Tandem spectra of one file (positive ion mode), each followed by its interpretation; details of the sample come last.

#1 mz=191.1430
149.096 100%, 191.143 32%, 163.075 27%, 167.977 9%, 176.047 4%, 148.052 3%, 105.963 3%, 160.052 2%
Ion formula probably C13H19O+. (p = 0.81). Observed at 435 s.
Annotated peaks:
m/z 191.143 precursor
m/z 149.096 C10H13O+ (C3H6 lost)

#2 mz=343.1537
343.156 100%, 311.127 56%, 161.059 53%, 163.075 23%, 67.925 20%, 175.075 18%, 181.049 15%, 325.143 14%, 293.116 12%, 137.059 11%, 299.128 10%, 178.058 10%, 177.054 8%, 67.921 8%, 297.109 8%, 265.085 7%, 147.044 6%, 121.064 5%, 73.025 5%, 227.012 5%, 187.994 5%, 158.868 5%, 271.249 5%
Formula candidates: C20H23O5+ (57% of fragment height). Under C20H23O5+: assigned ions: 325.143 C20H21O4+, 311.127 C19H19O4+, 299.128 C18H19O4+, 293.116 C19H17O3+, 265.085 C17H13O3+, 181.049 C9H9O4+, 177.054 C10H9O3+, 175.075 C11H11O2+, 163.075 C10H11O2+, 161.059 C10H9O2+, 147.044 C9H7O2+, 137.059 C8H9O2+, 121.064 C8H9O+. Mass differences fit H2O to 325.143, CH4O to 311.127. Observed at 451 s.

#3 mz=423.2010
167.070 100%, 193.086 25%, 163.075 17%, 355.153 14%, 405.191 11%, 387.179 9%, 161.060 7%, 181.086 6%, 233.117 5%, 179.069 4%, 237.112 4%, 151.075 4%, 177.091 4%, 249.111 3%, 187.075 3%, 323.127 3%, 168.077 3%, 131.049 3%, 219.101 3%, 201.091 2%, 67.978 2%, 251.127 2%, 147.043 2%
Tentatively 5,5'-Dimethoxysecoisolariciresinol, COc1cc(CC(CO)C(CO)Cc2cc(OC)c(O)c(OC)c2)cc(OC)c1O or a related isomer (C22H30O8, [M+H]+). Likely class: Dibenzylbutane lignans. (p = 0.52). Observed at 451 s.
Annotated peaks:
m/z 405.191 C22H29O7+ (H2O lost)
m/z 387.179 C22H27O6+ (2 H2O lost)
m/z 355.153 C21H23O5+ (CH8O3 lost)
m/z 237.112 C13H17O4+ (C9H14O4 lost)
m/z 233.117 C14H17O3+ (C8H14O5 lost)
m/z 193.086 C11H13O3+
m/z 181.086 C10H13O3+
m/z 179.069 C10H11O3+
m/z 167.070 C9H11O3+
m/z 163.075 C10H11O2+
m/z 161.060 C10H9O2+
Ranked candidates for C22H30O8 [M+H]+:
5,5'-Dimethoxysecoisolariciresinol, COc1cc(CC(CO)C(CO)Cc2cc(OC)c(O)c(OC)c2)cc(OC)c1O (33%)
COc1cc(CC(O)C(O)CC(O)CCc2cc(OC)c(O)c(OC)c2)ccc1O (4%)
none of these (63%)

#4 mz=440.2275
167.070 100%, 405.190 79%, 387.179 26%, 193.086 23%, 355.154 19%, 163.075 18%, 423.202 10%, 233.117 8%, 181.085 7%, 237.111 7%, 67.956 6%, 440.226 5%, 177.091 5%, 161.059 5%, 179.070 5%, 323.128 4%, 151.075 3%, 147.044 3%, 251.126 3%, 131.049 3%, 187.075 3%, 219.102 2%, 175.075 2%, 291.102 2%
[M+NH4]+ of C22H30O8; best candidate, uncertain: 5,5'-Dimethoxysecoisolariciresinol, COc1cc(CC(CO)C(CO)Cc2cc(OC)c(O)c(OC)c2)cc(OC)c1O. Likely class: Dibenzylbutane lignans. (p = 0.52). Observed at 454 s.
Annotated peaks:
m/z 440.226 precursor
m/z 423.202 C22H31O8+ (NH3 lost)
m/z 405.190 C22H29O7+ (H2O + NH3 lost)
m/z 387.179 C22H27O6+ (2 H2O + NH3 lost)
m/z 355.154 C21H23O5+ (CH11NO3 lost)
m/z 237.111 C13H17O4+
m/z 233.117 C14H17O3+
m/z 193.086 C11H13O3+
m/z 181.085 C10H13O3+
m/z 179.070 C10H11O3+
m/z 177.091 C11H13O2+
m/z 167.070 C9H11O3+
m/z 163.075 C10H11O2+
m/z 161.059 C10H9O2+
Ranked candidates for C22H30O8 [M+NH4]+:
5,5'-Dimethoxysecoisolariciresinol, COc1cc(CC(CO)C(CO)Cc2cc(OC)c(O)c(OC)c2)cc(OC)c1O (52%)
none of these (48%)

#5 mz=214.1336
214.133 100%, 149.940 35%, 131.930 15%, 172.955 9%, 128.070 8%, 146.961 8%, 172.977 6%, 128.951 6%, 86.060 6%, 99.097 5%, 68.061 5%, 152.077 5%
No annotation. Observed at 480 s.

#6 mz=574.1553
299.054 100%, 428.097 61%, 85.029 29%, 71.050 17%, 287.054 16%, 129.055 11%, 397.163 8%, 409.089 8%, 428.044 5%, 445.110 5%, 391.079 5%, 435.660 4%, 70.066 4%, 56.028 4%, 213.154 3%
Formula candidates: C28H32NO8S2+ (72% of fragment height). If right, neutral C28H31NO8S2, [M+H]+. Under C28H32NO8S2+: fragment formulas: 445.110 C26H21O5S+, 428.097 C22H22NO4S2+, 428.044 C20H14NO8S+, 409.089 C26H17O3S+, 397.163 C27H25OS+, 391.079 C26H15O2S+, 299.054 C16H11O6+, 287.054 C15H11O6+, 129.055 C6H9O3+, 85.029 C4H5O2+, 71.050 C4H7O+, 70.066 C4H8N+. Mass differences fit C6H10O4 to 428.097. Observed at 490 s.

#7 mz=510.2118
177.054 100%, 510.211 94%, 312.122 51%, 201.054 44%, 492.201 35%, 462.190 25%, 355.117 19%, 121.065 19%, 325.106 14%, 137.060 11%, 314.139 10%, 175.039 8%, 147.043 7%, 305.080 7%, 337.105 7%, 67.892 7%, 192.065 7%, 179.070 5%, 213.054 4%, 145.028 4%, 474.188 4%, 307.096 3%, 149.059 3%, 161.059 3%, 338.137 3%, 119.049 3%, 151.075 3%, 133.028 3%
Likely Erythro-canabisine H, COc1cc(C(O)C(CO)Oc2ccc(C=CC(=O)NCCc3ccc(O)cc3)cc2OC)ccc1O (C28H31NO8, [M+H]+). (p = 0.74). Observed at 499 s.
Annotated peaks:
m/z 510.211 precursor
m/z 492.201 C28H30NO7+ (H2O lost)
m/z 462.190 C27H28NO6+ (CH4O2 lost)
m/z 355.117 C20H19O6+ (C8H13NO2 lost)
m/z 314.139 C18H20NO4+ (C10H12O4 lost)
m/z 312.122 C18H18NO4+ (C10H14O4 lost)
m/z 305.080 C19H13O4+
m/z 201.054 C12H9O3+
m/z 192.065 C10H10NO3+
m/z 179.070 C10H11O3+
m/z 177.054 C10H9O3+ feruloyl acylium
m/z 175.039 C10H7O3+
m/z 147.043 C9H7O2+ coumaroyl acylium
m/z 137.060 C8H9O2+
m/z 121.065 C8H9O+
Ranked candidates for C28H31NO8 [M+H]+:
Erythro-canabisine H, COc1cc(C(O)C(CO)Oc2ccc(C=CC(=O)NCCc3ccc(O)cc3)cc2OC)ccc1O (74%)
none of these (26%)

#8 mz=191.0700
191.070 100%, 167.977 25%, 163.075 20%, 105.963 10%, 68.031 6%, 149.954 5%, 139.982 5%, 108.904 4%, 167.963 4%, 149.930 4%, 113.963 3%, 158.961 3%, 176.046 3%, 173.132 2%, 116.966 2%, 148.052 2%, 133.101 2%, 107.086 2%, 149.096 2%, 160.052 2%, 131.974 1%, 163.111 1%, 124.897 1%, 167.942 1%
Ion formula C11H11O3+; adduct and structure open. Observed at 509 s.

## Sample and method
Organism: Solanum asperum
Acquired on: Q Exactive Plus
Preparation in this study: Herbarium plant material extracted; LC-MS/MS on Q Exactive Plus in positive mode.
Sample metadata: material: herbarium plant specimen; method: positive mode, Q Exactive Plus
Study: RFA Herbarium Solanum samples 2018
